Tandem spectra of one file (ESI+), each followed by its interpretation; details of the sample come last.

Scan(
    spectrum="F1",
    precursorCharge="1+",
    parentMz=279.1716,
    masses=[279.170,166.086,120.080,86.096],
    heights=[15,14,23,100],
    assignment=["C15H23N2O3+ precursor","C9H12NO2+","C8H10N+","C5H12N+"]
)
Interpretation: [M+H]+ of C15H22N2O3; a weak lead is H-Leu-Phe-OH, CC(C)CC(N)C(=O)NC(Cc1ccccc1)C(=O)O or something close to it. Class: Carboxylic acids and derivatives. It comes off at 3.0 min.
Possible structures for C15H22N2O3 [M+H]+ (probability): 53% H-Leu-Phe-OH, CC(C)CC(N)C(=O)NC(Cc1ccccc1)C(=O)O | 6% H-Ile-Phe, CCC(C)C(N)C(=O)NC(Cc1ccccc1)C(=O)O | 41% other

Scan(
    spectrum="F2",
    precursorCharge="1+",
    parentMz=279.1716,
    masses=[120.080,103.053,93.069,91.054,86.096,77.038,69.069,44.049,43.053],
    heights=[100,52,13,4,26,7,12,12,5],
    assignment=["C8H10N+","C8H7+","C7H9+","C7H7+","C5H12N+","C6H5+","C5H9+","C2H6N+","C3H7+"]
)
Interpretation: [M+H]+ of C15H22N2O3; a weak lead is 2-[[(2S)-2-amino-3-phenylpropanoyl]amino]hexanoic acid, CCCCC(NC(=O)C(N)Cc1ccccc1)C(=O)O or something close to it. Class: Carboxylic acids and derivatives. It comes off at 2.9 min.

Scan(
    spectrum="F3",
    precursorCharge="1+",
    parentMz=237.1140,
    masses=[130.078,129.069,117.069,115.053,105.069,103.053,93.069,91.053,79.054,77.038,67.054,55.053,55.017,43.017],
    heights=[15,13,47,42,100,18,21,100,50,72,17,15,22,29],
    assignment=["C10H10+•","C10H9+","C9H9+","C9H7+","C8H9+","","C7H9+","C7H7+","C6H7+","C6H5+","C5H7+","C4H7+","C3H3O+","C2H3O+"]
)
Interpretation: C13H17O4+; most likely C13H16O4 as [M+H]+. No structure assigned. It comes off at 3.1 min.

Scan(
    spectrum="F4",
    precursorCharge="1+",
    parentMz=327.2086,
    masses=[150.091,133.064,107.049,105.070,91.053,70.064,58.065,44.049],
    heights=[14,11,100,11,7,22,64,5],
    assignment=["C9H12NO+","C9H9O+","C7H7O+","C8H9+","","C4H8N+","C3H8N+","C2H6N+"]
)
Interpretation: Tentatively CN1CC(Cc2ccc(O)cc2)N(C)CC1Cc1ccc(O)cc1 (C20H26N2O2, [M+H]+). It comes off at 3.0 min.
Possible structures for C20H26N2O2 [M+H]+ (probability): 62% CN1CC(Cc2ccc(O)cc2)N(C)CC1Cc1ccc(O)cc1 | 38% other

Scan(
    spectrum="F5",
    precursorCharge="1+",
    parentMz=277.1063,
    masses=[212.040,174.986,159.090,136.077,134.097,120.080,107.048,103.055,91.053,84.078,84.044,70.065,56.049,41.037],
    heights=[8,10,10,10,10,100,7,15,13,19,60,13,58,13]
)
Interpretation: By mass alone: 134.097 C9H12N+, 120.080 C8H10N+, 103.055 C8H7+, 84.044 C4H6NO+, 70.065 C4H8N+, 56.049 C3H6N+. Commonly read as 120.080 (phenylalanine immonium), 84.044 (glutamate or glutamine fragment), though other structures fit. No formula scored well. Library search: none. It comes off at 3.1 min.

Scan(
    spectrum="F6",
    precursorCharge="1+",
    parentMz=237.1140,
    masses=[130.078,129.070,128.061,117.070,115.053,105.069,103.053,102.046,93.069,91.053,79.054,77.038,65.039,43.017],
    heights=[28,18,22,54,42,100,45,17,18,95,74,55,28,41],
    assignment=["C10H10+•","C10H9+","C10H8+•","C9H9+","C9H7+","C8H9+","C8H7+","C8H6+•","C7H9+","C7H7+","C6H7+","C6H5+","C5H5+","C2H3O+"]
)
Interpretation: C13H17O4+; most likely C13H16O4 as [M+H]+. No structure assigned. It comes off at 3.1 min.

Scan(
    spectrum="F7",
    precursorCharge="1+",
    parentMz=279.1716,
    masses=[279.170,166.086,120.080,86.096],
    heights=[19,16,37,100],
    assignment=["C15H23N2O3+ precursor","C9H12NO2+","C8H10N+","C5H12N+"]
)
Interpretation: [M+H]+ of C15H22N2O3; a weak lead is H-Leu-Phe-OH, CC(C)CC(N)C(=O)NC(Cc1ccccc1)C(=O)O or something close to it. Class: Carboxylic acids and derivatives. It comes off at 2.9 min.
Possible structures for C15H22N2O3 [M+H]+ (probability): 53% H-Leu-Phe-OH, CC(C)CC(N)C(=O)NC(Cc1ccccc1)C(=O)O | 6% H-Ile-Phe, CCC(C)C(N)C(=O)NC(Cc1ccccc1)C(=O)O | 41% other

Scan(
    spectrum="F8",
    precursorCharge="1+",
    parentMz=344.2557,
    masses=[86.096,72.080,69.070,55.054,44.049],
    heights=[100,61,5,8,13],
    assignment=["C5H12N+","C4H10N+","C5H9+","C4H7+","C2H6N+"]
)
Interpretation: [M+H]+ of C17H33N3O4; a weak lead is Val-Leu-Ile, CCC(C)C(NC(=O)C(CC(C)C)NC(=O)C(N)C(C)C)C(=O)O or something close to it. Class: Polypeptides. It comes off at 3.0 min.

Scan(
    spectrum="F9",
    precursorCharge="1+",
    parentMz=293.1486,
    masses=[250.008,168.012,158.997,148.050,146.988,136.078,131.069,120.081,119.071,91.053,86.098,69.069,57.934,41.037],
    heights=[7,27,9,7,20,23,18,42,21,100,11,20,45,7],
    assignment=["","","","","","","C6H11O3+","C8H10N+","","C7H7+","","C5H9+","",""]
)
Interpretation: C13H22N2NaO4+; most likely C13H22N2O4 as [M+Na]+. No structure assigned. Class: Carboxylic acids and derivatives. A better scan would help confirm this. It comes off at 3.1 min.

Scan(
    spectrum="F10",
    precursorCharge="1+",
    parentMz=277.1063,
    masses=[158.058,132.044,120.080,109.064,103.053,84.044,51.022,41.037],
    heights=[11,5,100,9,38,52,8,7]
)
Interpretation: By mass alone: 120.080 C8H10N+, 103.053 C8H7+, 84.044 C4H6NO+. Commonly read as 120.080 (phenylalanine immonium), 84.044 (glutamate or glutamine fragment), though other structures fit. No formula scored well. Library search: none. It comes off at 3.1 min.

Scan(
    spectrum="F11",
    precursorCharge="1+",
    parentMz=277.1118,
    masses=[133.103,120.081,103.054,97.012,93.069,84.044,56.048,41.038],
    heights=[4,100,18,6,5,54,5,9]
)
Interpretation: By mass alone: 120.081 C8H10N+, 103.054 C8H7+, 84.044 C4H6NO+, 41.038 C3H5+. Commonly read as 120.081 (phenylalanine immonium), 84.044 (glutamate or glutamine fragment), though other structures fit. No formula scored well. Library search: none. It comes off at 3.0 min.

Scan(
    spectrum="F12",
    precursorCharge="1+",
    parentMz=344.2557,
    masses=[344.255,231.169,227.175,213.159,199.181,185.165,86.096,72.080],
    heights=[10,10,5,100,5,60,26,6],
    assignment=["C17H34N3O4+ precursor","C11H23N2O3+","C12H23N2O2+","C11H21N2O2+","C11H23N2O+","C10H21N2O+","C5H12N+","C4H10N+"]
)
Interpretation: [M+H]+ of C17H33N3O4; a weak lead is Ile-Val-Leu, CCC(C)C(N)C(=O)NC(C(=O)NC(CC(C)C)C(=O)O)C(C)C or something close to it. Class: Polypeptides. It comes off at 3.0 min.

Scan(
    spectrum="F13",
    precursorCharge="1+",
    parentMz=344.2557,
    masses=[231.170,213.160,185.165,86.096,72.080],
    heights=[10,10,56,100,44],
    assignment=["C11H23N2O3+","C11H21N2O2+","C10H21N2O+","C5H12N+","C4H10N+"]
)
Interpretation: [M+H]+ of C17H33N3O4; a weak lead is Val-Leu-Ile, CCC(C)C(NC(=O)C(CC(C)C)NC(=O)C(N)C(C)C)C(=O)O or something close to it. Class: Polypeptides. It comes off at 3.0 min.
Possible structures for C17H33N3O4 [M+H]+ (probability): 6% Val-Ile-Ile, CCC(C)C(NC(=O)C(NC(=O)C(N)C(C)C)C(C)CC)C(=O)O | 4% Val-Ile-Leu, CCC(C)C(NC(=O)C(N)C(C)C)C(=O)NC(CC(C)C)C(=O)O | 3% Val-Leu-Ile, CCC(C)C(NC(=O)C(CC(C)C)NC(=O)C(N)C(C)C)C(=O)O | 87% other

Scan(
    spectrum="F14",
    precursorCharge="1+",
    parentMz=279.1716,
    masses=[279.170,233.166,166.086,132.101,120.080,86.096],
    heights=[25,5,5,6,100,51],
    assignment=["C15H23N2O3+ precursor","C14H21N2O+","C9H12NO2+","C6H14NO2+","C8H10N+","C5H12N+"]
)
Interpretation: [M+H]+ of C15H22N2O3; a weak lead is H-Phe-Leu-OH, CC(C)CC(NC(=O)C(N)Cc1ccccc1)C(=O)O or something close to it. Class: Carboxylic acids and derivatives. It comes off at 2.9 min.

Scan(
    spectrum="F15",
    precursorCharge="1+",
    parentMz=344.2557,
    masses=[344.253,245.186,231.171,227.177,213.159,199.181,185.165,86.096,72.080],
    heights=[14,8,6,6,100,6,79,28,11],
    assignment=["C17H34N3O4+ precursor","C12H25N2O3+","C11H23N2O3+","","C11H21N2O2+","C11H23N2O+","C10H21N2O+","C5H12N+","C4H10N+"]
)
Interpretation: [M+H]+ of C17H33N3O4; a weak lead is Ile-Val-Leu, CCC(C)C(N)C(=O)NC(C(=O)NC(CC(C)C)C(=O)O)C(C)C or something close to it. Class: Polypeptides. It comes off at 3.0 min.

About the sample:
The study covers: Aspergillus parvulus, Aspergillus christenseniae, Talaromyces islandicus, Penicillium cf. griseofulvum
Acquired on: 6545 Q-TOF LC/MS
Study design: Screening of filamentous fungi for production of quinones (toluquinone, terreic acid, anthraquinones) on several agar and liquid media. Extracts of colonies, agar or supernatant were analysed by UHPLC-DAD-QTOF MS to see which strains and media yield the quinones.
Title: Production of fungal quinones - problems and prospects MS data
